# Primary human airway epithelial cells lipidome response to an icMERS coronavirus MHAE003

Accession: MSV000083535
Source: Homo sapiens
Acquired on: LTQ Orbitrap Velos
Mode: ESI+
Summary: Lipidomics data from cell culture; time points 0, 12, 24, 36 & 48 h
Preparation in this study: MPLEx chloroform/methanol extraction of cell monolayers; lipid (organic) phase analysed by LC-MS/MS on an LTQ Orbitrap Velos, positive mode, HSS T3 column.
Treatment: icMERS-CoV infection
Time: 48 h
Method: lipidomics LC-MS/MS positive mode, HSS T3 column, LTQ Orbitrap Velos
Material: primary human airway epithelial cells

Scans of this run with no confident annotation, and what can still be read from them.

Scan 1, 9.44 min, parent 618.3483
strong (>30%): 201.1119 [C10H17O4+] 129.0545 [C6H9O3+] 183.1014 [C10H15O3+] 111.0441 [C6H7O2+]
medium (5-30%): 401.2167 [C20H33O8+] 255.1589 [C14H23O4+] 329.1594 [C16H25O7+] 101.0598 [C5H9O2+] 147.0650 [C6H11O4+] 311.1487 [C16H23O6+]
weak (<5%): 383.2061 [C20H31O7+]
Call: Likely (AA-BD)3 cyclic, O=C1CCCCC(=O)OCCCCOC(=O)CCCCC(=O)OCCCCOC(=O)CCCCC(=O)OCCCCO1 (C30H48O12, [M+NH4]+). Likely class: Carboxylic acids and derivatives.
Candidates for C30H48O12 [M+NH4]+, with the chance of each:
(AA-BD)3 cyclic, O=C1CCCCC(=O)OCCCCOC(=O)CCCCC(=O)OCCCCOC(=O)CCCCC(=O)OCCCCO1 (82%)
other (18%)

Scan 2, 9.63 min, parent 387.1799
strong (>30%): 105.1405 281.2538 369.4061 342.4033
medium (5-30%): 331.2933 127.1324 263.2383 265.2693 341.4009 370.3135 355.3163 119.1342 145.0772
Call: Tentative composition C22H27O6+. This scan alone may not settle the call. Some main peaks are unassigned, so the spectrum may be mixed.

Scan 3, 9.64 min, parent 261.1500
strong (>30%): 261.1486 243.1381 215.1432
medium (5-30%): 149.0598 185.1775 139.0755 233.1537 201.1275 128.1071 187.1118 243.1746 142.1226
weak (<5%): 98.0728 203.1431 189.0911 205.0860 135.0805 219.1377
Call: Reads as calcium adduct ion (CaC13H23N3+).

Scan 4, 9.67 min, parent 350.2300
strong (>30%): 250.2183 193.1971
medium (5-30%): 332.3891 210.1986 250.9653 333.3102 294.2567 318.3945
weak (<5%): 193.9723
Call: Tentative composition C20H32NO4+. This scan alone may not settle the call.

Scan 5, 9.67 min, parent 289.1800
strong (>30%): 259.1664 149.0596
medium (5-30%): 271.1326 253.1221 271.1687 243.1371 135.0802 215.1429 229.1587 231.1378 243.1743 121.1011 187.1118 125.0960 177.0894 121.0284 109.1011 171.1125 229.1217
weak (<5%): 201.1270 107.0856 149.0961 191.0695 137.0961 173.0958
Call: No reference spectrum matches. No confident formula. Precursor loses H2O to 271.1687. Low-mass fragments fit 121.1011 C9H13+, 109.1011 C8H13+.

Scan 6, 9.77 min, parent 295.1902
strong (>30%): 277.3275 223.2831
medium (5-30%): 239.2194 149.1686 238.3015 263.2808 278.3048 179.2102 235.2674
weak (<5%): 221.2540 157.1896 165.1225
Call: Tentative composition C17H27O4+. This scan alone may not settle the call. Some main peaks are unassigned, so the spectrum may be mixed.

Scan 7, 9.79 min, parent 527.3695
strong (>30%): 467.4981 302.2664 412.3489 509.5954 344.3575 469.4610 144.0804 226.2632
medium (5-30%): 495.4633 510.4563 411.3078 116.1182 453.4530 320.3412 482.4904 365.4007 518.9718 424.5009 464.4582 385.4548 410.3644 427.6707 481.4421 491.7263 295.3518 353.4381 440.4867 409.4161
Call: Composition C28H51N2O7+; not identified further. This scan alone may not settle the call.

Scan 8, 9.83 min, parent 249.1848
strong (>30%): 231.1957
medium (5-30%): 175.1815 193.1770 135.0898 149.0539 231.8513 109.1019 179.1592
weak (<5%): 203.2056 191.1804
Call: Composition C16H25O2+; not identified further. This scan alone may not settle the call. Some main peaks are unassigned, so the spectrum may be mixed.

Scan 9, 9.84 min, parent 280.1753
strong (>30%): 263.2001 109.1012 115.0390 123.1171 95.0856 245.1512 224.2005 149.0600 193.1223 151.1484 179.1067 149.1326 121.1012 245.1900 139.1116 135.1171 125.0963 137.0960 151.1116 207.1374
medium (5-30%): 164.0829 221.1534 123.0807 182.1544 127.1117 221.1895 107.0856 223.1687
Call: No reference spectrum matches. No confident formula.

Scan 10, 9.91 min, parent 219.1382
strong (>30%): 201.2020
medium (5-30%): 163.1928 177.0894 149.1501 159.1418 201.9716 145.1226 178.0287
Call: Tentative composition C14H19O2+. May be an in-source fragment. Some main peaks are unassigned, so the spectrum may be mixed.

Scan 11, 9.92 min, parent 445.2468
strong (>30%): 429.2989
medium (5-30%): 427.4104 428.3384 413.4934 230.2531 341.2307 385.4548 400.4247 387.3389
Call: Likely siloxane background ion. This scan alone may not settle the call.

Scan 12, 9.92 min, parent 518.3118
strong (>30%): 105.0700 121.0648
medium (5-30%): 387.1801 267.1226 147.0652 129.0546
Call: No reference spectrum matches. Formula candidates: C29H44NO7+ (100% of fragment height). Low-mass fragments fit 121.0648 C8H9O+, 105.0700 C8H9+.

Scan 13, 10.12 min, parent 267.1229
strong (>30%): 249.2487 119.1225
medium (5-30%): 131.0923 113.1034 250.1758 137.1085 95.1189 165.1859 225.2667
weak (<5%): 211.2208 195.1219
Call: Tentative composition C14H19O5+. This scan alone may not settle the call. Some main peaks are unassigned, so the spectrum may be mixed.

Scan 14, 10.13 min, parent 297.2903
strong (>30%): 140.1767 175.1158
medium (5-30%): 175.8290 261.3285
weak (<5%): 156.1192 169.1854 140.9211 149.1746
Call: Tentative composition C18H37N2O+. This scan alone may not settle the call. Some main peaks are unassigned, so the spectrum may be mixed.

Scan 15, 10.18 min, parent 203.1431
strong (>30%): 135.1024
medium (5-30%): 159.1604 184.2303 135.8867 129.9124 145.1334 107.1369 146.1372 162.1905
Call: Tentative composition C14H19O+. This scan alone may not settle the call. Some main peaks are unassigned, so the spectrum may be mixed.

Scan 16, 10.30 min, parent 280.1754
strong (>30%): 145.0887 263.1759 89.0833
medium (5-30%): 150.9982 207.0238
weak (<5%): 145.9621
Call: Tentative composition C12H26NO6+. Another ion of the same compound would help confirm this.

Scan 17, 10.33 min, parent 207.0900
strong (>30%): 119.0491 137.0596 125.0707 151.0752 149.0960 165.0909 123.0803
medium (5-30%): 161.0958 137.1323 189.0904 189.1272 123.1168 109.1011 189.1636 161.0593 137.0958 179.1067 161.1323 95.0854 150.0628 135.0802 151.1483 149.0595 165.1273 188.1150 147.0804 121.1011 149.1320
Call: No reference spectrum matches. No confident formula. Low-mass fragments fit 95.0854 C7H11+.

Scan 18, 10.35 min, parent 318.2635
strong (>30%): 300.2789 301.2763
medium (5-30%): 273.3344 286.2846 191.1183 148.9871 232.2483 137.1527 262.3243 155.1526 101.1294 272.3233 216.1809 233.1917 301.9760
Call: Tentative composition C17H36NO4+. This scan alone may not settle the call. Some main peaks are unassigned, so the spectrum may be mixed.

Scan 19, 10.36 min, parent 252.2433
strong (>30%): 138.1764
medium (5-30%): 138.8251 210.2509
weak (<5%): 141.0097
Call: Composition C15H30N3+; not identified further. This scan alone may not settle the call. Some main peaks are unassigned, so the spectrum may be mixed.
